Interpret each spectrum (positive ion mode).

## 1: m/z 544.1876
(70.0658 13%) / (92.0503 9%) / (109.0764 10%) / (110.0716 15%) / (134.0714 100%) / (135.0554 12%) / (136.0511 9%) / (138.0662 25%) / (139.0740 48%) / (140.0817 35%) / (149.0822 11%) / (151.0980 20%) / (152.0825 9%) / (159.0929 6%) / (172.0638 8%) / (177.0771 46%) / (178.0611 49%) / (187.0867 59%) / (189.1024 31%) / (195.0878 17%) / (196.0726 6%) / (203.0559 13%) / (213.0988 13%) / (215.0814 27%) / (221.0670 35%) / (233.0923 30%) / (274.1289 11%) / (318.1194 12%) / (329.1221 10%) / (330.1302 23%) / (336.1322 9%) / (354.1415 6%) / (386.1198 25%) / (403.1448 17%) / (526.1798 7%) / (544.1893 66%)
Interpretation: Fragments with one fitting formula: 152.0825 C7H10N3O+, 151.0980 C7H11N4+, 149.0822 C7H9N4+, 140.0817 C6H10N3O+, 138.0662 C6H8N3O+, 134.0714 C7H8N3+, 110.0716 C5H8N3+, 109.0764 C6H9N2+. Commonly read as 110.0716 (histidine immonium), though other structures fit. Formula candidates: C19H31N5NaO12+, score 0.25. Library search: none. Retention 2.9 min.

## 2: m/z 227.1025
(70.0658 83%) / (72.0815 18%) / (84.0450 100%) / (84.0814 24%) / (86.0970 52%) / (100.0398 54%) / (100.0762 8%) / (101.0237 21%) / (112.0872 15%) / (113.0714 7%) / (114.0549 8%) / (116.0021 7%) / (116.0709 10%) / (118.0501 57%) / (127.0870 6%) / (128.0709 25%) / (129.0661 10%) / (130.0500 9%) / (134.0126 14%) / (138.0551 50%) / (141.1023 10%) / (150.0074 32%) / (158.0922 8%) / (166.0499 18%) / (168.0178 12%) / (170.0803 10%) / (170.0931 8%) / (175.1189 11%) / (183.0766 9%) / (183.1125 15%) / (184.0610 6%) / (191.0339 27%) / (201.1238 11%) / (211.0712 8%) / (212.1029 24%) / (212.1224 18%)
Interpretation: C10H15N2O4+; most likely C10H14N2O4 as [M+H]+. No structure assigned. Likely class: Carboxylic acids and derivatives. Retention 2.9 min.
Fragment ions: 70.0658: C4H8N+; 72.0815: C4H10N+; 84.0450: C4H6NO+; 84.0814: C5H10N+; 86.0970: C5H12N+; 100.0398: C4H6NO2+; 100.0762: C5H10NO+; 101.0237: C4H5O3+; 113.0714: C5H9N2O+; 114.0549: C5H8NO2+; 116.0709: C5H10NO2+; 118.0501: C4H8NO3+; 127.0870: C6H11N2O+; 128.0709: C6H10NO2+ loss of C4H5NO2; 129.0661: C5H9N2O2+ loss of C5H6O2; 130.0500: C5H8NO3+ loss of C5H7NO; 138.0551: C7H8NO2+ loss of C3H7NO2; 141.1023: C7H13N2O+ loss of C3H2O3; 166.0499: C8H8NO3+ loss of C2H7NO; 183.0766: C8H11N2O3+ loss of C2H4O; 183.1125: C9H15N2O2+ loss of CO2; 184.0610: C8H10NO4+ loss of C2H5N; 211.0712: C9H11N2O4+ loss of CH4

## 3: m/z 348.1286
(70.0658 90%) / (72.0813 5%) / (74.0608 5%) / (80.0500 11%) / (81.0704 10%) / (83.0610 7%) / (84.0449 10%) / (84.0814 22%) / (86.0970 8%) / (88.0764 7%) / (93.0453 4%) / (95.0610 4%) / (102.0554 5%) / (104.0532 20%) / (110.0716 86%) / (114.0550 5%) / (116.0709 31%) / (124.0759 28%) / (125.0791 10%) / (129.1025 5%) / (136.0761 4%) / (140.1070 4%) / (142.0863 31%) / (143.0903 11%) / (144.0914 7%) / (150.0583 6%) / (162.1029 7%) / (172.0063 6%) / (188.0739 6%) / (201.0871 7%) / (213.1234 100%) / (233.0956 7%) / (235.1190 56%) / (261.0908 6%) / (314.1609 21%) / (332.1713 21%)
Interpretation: C14H22NO9+; most likely C14H21NO9 as [M+H]+. No structure assigned. This scan alone may not settle the call. Retention 2.9 min.
Fragment ions: 70.0658: C4H8N+; 72.0813: C4H10N+; 74.0608: C3H8NO+; 80.0500: C5H6N+; 81.0704: C6H9+; 84.0449: C4H6NO+; 84.0814: C5H10N+; 86.0970: C5H12N+; 88.0764: C4H10NO+; 102.0554: C4H8NO2+; 114.0550: C5H8NO2+; 116.0709: C5H10NO2+; 124.0759: C7H10NO+; 136.0761: C8H10NO+; 140.1070: C8H14NO+; 142.0863: C7H12NO2+; 235.1190: C10H19O6+

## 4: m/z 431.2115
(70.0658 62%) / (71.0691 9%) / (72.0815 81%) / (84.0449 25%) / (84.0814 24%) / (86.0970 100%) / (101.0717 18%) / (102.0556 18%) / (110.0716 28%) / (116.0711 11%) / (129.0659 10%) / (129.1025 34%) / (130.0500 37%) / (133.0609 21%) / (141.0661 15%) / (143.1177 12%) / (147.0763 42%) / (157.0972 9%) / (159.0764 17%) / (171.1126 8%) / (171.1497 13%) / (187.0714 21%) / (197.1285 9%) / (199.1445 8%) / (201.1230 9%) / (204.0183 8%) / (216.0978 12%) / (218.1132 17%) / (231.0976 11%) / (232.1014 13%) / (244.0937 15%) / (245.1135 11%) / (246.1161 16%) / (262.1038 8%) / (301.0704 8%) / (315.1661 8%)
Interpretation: Fragments with one fitting formula: 171.1497 C9H19N2O+, 159.0764 C6H11N2O3+, 157.0972 C7H13N2O2+, 147.0763 C5H11N2O3+, 141.0661 C6H9N2O2+, 130.0500 C5H8NO3+, 129.1025 C6H13N2O+, 129.0659 C5H9N2O2+, 116.0711 C5H10NO2+, 110.0716 C5H8N3+, 102.0556 C4H8NO2+, 86.0970 C5H12N+, 84.0814 C5H10N+, 84.0449 C4H6NO+. Commonly read as 110.0716 (histidine immonium), 86.0970 (leucine or isoleucine immonium), 84.0814 (lysine or pipecolate immonium), though other structures fit. No confident formula. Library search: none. Retention 2.9 min.

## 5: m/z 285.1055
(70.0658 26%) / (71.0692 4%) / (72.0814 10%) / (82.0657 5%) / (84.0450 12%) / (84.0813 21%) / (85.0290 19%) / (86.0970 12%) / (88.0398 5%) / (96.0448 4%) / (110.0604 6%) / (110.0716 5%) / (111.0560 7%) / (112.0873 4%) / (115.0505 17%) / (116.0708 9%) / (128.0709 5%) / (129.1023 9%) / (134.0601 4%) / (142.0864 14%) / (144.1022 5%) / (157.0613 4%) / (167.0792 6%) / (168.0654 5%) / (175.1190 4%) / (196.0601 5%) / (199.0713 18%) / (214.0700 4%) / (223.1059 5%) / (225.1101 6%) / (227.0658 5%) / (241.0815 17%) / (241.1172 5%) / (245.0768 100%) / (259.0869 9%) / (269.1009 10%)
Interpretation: C10H18N2NaO6+; most likely C10H18N2O6 as [M+Na]+. No structure assigned. Likely class: Carboxylic acids and derivatives. This scan alone may not settle the call. Retention 2.9 min.
Fragment ions: 70.0658: C4H8N+; 72.0814: C4H10N+; 82.0657: C5H8N+; 84.0450: C4H6NO+; 84.0813: C5H10N+; 85.0290: C4H5O2+; 86.0970: C5H12N+; 88.0398: C3H6NO2+; 96.0448: C5H6NO+; 110.0604: C6H8NO+; 111.0560: C5H7N2O+; 115.0505: C4H7N2O2+; 116.0708: C5H10NO2+; 128.0709: C6H10NO2+; 129.1023: C6H13N2O+; 134.0601: C8H8NO+; 142.0864: C7H12NO2+; 144.1022: C7H14NO2+; 157.0613: C6H9N2O3+; 167.0792: C6H12N2NaO2+; 168.0654: C8H10NO3+; 196.0601: C9H10NO4+ loss of CH8NNaO2; 199.0713: C8H11N2O4+ loss of C2H7NaO2; 214.0700: C7H13NNaO5+ loss of C3H5NO; 223.1059: C9H16N2NaO3+ loss of CH2O3; 241.1172: C9H18N2NaO4+ loss of CO2

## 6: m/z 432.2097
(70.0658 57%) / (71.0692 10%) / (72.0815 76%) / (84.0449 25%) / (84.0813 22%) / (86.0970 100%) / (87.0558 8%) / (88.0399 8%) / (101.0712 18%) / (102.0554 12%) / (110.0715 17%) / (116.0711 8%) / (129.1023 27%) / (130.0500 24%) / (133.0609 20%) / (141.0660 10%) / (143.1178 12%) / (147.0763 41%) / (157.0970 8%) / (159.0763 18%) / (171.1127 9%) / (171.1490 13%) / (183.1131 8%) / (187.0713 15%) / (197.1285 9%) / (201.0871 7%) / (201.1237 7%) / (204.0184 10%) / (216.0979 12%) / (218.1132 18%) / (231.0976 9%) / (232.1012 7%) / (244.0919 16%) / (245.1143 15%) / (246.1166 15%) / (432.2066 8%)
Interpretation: Fragments with one fitting formula: 171.1127 C8H15N2O2+, 159.0763 C6H11N2O3+, 157.0970 C7H13N2O2+, 147.0763 C5H11N2O3+, 143.1178 C7H15N2O+, 141.0660 C6H9N2O2+, 130.0500 C5H8NO3+, 129.1023 C6H13N2O+, 116.0711 C5H10NO2+, 110.0715 C5H8N3+, 102.0554 C4H8NO2+, 101.0712 C4H9N2O+, 88.0399 C3H6NO2+, 87.0558 C3H7N2O+, 86.0970 C5H12N+, 84.0813 C5H10N+, 84.0449 C4H6NO+. Commonly read as 110.0715 (histidine immonium), 86.0970 (leucine or isoleucine immonium), 84.0813 (lysine or pipecolate immonium), though other structures fit. No confident formula. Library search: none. Retention 2.9 min.

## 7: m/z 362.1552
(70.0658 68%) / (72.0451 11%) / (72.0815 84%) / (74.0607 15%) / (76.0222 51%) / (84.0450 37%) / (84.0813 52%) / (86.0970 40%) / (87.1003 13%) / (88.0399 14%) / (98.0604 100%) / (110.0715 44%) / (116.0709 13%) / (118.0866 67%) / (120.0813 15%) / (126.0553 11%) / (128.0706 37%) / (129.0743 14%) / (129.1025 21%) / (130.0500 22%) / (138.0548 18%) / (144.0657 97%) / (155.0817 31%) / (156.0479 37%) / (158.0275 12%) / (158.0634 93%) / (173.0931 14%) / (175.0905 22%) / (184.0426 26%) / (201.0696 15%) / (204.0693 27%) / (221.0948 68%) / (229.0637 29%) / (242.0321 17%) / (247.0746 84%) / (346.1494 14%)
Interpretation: Fragments with one fitting formula: 155.0817 C7H11N2O2+, 144.0657 C6H10NO3+, 138.0548 C7H8NO2+, 130.0500 C5H8NO3+, 129.1025 C6H13N2O+, 128.0706 C6H10NO2+, 126.0553 C6H8NO2+, 120.0813 C8H10N+, 118.0866 C5H12NO2+, 116.0709 C5H10NO2+, 110.0715 C5H8N3+, 98.0604 C5H8NO+, 88.0399 C3H6NO2+, 86.0970 C5H12N+, 84.0813 C5H10N+, 84.0450 C4H6NO+, 74.0607 C3H8NO+. Commonly read as 110.0715 (histidine immonium), 86.0970 (leucine or isoleucine immonium), 84.0813 (lysine or pipecolate immonium), though other structures fit. No confident formula. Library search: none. Retention 2.9 min.

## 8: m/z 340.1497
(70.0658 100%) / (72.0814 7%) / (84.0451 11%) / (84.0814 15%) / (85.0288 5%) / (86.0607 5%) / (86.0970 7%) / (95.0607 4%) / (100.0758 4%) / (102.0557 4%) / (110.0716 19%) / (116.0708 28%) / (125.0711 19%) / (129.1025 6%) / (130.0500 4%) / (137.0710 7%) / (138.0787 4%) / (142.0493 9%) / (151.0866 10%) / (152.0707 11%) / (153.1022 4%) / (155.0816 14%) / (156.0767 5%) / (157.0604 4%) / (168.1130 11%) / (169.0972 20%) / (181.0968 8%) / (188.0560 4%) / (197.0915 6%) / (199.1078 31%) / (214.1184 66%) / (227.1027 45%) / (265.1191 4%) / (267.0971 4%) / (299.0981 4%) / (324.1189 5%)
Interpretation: Ion formula probably C15H22N3O6+. Retention 2.9 min.
Fragment ions: 70.0658: C4H8N+; 72.0814: C4H10N+; 84.0451: C4H6NO+; 84.0814: C5H10N+; 85.0288: C4H5O2+; 86.0607: C4H8NO+; 86.0970: C5H12N+; 110.0716: C5H8N3+; 116.0708: C5H10NO2+; 125.0711: C6H9N2O+; 129.1025: C6H13N2O+; 130.0500: C5H8NO3+; 137.0710: C7H9N2O+; 142.0493: C6H8NO3+; 151.0866: C8H11N2O+; 152.0707: C8H10NO2+; 155.0816: C7H11N2O2+; 156.0767: C6H10N3O2+; 168.1130: C8H14N3O+; 169.0972: C8H13N2O2+; 181.0968: C9H13N2O2+; 199.1078: C9H15N2O3+; 214.1184: C9H16N3O3+; 227.1027: C10H15N2O4+; 324.1189: C14H18N3O6+ loss of CH4

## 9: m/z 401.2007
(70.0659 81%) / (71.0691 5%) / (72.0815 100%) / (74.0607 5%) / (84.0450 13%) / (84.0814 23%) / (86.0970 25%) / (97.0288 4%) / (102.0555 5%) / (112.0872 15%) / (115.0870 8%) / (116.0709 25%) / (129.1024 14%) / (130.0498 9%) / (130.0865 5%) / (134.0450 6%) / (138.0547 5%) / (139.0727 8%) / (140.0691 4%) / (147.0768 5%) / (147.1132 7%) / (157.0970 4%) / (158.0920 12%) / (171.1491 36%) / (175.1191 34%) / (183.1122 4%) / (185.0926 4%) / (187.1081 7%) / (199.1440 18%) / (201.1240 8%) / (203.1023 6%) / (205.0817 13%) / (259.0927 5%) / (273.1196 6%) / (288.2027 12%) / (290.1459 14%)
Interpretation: Fragments with one fitting formula: 171.1491 C9H19N2O+, 147.1132 C6H15N2O2+, 147.0768 C5H11N2O3+, 130.0498 C5H8NO3+, 129.1024 C6H13N2O+, 116.0709 C5H10NO2+, 115.0870 C5H11N2O+, 112.0872 C5H10N3+, 86.0970 C5H12N+, 84.0814 C5H10N+, 84.0450 C4H6NO+. Commonly read as 86.0970 (leucine or isoleucine immonium), 84.0814 (lysine or pipecolate immonium), though other structures fit. No confident formula. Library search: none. Retention 2.9 min.

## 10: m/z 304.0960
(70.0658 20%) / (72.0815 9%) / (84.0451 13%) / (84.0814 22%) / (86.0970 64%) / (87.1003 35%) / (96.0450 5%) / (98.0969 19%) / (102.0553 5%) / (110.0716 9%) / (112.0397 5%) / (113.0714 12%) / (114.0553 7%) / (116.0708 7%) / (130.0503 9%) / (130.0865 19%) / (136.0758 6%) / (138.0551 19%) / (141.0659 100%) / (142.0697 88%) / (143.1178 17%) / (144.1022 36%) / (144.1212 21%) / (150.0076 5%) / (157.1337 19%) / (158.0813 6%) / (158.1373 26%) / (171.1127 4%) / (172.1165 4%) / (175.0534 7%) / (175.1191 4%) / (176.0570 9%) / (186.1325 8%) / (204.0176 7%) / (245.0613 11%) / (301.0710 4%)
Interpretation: Fragments with one fitting formula: 158.0813 C7H12NO3+, 157.1337 C8H17N2O+, 144.1022 C7H14NO2+, 143.1178 C7H15N2O+, 141.0659 C6H9N2O2+, 138.0551 C7H8NO2+, 136.0758 C8H10NO+, 130.0865 C6H12NO2+, 130.0503 C5H8NO3+, 116.0708 C5H10NO2+, 114.0553 C5H8NO2+, 113.0714 C5H9N2O+, 112.0397 C5H6NO2+, 110.0716 C5H8N3+, 98.0969 C6H12N+, 96.0450 C5H6NO+, 86.0970 C5H12N+, 84.0814 C5H10N+, 84.0451 C4H6NO+. Commonly read as 86.0970 (leucine or isoleucine immonium), 84.0814 (lysine or pipecolate immonium), though other structures fit. No confident formula. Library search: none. Retention 3.0 min.

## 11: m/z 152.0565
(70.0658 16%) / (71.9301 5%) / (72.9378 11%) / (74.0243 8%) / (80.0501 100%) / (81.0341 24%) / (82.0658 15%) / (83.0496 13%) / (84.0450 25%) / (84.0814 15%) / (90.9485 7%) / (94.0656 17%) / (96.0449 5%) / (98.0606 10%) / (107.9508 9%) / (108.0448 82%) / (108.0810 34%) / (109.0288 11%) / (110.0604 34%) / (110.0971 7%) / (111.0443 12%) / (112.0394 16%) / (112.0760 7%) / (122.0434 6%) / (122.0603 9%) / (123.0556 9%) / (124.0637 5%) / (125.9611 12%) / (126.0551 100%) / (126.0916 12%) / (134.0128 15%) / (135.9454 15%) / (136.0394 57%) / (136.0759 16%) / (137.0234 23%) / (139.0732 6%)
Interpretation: Ion formula probably C5H6N5O+. This scan alone may not settle the call. Much of the strong signal is not assigned to this ion. Retention 3.0 min.

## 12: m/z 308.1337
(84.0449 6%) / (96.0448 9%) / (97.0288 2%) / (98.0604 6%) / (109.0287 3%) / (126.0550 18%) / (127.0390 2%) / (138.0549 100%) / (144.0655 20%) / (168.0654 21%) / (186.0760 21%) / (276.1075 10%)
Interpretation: [M+H]+ of C12H21NO8; a weak lead is COC1OC(CO)C(O)C(OC(C)C(=O)O)C1NC(C)=O or something close to it. Likely class: Organooxygen compounds. Retention 3.0 min.
Fragment ions: 84.0449: C4H6NO+; 96.0448: C5H6NO+; 98.0604: C5H8NO+; 126.0550: C6H8NO2+; 138.0549: C7H8NO2+; 144.0655: C6H10NO3+; 168.0654: C8H10NO3+; 186.0760: C8H12NO4+; 276.1075: C11H18NO7+ loss of CH4O
Candidates for C12H21NO8 [M+H]+, with the chance of each: COC1OC(CO)C(O)C(OC(C)C(=O)O)C1NC(C)=O 37%; not listed 63%

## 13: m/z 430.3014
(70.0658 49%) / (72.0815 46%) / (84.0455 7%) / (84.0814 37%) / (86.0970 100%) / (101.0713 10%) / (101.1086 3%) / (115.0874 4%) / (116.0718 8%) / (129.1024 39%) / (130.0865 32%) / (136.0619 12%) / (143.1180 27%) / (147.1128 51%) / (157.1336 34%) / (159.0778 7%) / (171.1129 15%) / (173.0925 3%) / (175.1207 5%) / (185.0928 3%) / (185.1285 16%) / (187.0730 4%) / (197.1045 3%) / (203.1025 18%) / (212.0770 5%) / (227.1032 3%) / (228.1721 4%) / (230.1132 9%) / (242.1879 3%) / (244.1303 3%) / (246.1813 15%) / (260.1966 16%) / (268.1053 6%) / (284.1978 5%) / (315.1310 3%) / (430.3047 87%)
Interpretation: [M+H]+ of C20H39N5O5; a weak lead is CCC(C)C(N)C(=O)NC(C(=O)NC(C)C(=O)NC(CCCCN)C(=O)O)C(C)C or something close to it. Likely class: Polypeptides. Retention 3.0 min.
Fragment ions: 70.0658: C4H8N+; 72.0815: C4H10N+; 84.0455: C4H6NO+; 84.0814: C5H10N+; 86.0970: C5H12N+; 101.0713: C4H9N2O+; 116.0718: C5H10NO2+; 129.1024: C6H13N2O+; 130.0865: C6H12NO2+; 136.0619: C5H6N5+; 143.1180: C7H15N2O+; 147.1128: C6H15N2O2+; 157.1336: C8H17N2O+; 171.1129: C8H15N2O2+; 185.1285: C9H17N2O2+; 203.1025: C8H15N2O4+; 230.1132: C9H16N3O4+; 246.1813: C11H24N3O3+; 260.1966: C12H26N3O3+; 284.1978: C14H26N3O3+; 430.3047: C20H40N5O5+ (precursor)

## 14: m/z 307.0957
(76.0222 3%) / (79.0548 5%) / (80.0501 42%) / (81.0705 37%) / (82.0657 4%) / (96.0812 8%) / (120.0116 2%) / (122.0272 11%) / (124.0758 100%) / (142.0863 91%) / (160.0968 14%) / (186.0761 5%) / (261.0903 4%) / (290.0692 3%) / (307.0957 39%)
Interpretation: C11H19N2O6S+; most likely C11H18N2O6S as [M+H]+. No structure assigned. Likely class: Carboxylic acids and derivatives. Retention 3.1 min.
Fragment ions: 79.0548: C6H7+; 80.0501: C5H6N+; 81.0705: C6H9+; 96.0812: C6H10N+; 122.0272: C3H8NO2S+; 124.0758: C7H10NO+; 142.0863: C7H12NO2+; 160.0968: C7H14NO3+; 186.0761: C8H12NO4+; 261.0903: C10H17N2O4S+ loss of CH2O2; 307.0957: C11H19N2O6S+ (precursor)

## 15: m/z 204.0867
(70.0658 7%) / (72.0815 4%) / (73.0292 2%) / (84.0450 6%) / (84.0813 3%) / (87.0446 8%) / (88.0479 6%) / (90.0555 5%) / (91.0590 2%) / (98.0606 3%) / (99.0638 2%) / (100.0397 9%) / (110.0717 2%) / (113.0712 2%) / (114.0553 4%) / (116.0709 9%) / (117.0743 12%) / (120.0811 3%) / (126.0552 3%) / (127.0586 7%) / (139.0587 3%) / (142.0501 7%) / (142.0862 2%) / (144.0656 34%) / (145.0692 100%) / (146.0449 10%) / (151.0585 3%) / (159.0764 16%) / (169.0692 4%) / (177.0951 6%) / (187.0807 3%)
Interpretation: C8H14NO5+; most likely C8H13NO5 as [M+H]+. No structure assigned. Much of the strong signal is not assigned to this ion. Retention 3.1 min.

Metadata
Species: Streptomyces clavuligerus
Strain: ATCC 27064
Project: Streptomyces clavuligerus Lab
